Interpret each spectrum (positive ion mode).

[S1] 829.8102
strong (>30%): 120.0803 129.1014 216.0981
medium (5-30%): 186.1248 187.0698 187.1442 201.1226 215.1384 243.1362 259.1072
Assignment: Small ions: 120.0803 C8H10N+. No confident formula. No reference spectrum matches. tR 403 s.

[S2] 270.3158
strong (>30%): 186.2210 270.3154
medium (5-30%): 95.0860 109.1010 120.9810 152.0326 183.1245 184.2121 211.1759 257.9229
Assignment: Best ion formula, uncertain: C18H40N+. tR 508 s.

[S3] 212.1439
strong (>30%): 120.0804 [C8H10N+ (C7H8 lost)] 212.1429 [precursor]
medium (5-30%): 93.0558 98.0570 121.0862 135.1073 154.0693 168.0755 169.0852 170.0961 [C12H12N+ (C3H6 lost)]
Assignment: Likely formula C15H17N ([M+H]+, ion C15H18N+). Confidence 0.81. tR 585 s.
Ranked candidates for C15H17N [M+H]+: N-phenyl-4-propan-2-ylaniline, CC(C)c1ccc(Nc2ccccc2)cc1, p=20%; not listed, p=80%

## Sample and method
MS platform: maXis
This injection: run type: blank; method: aqueous extract, maXis
Dataset: Human dataset
Keywords: Human, Gastrointestinal tract
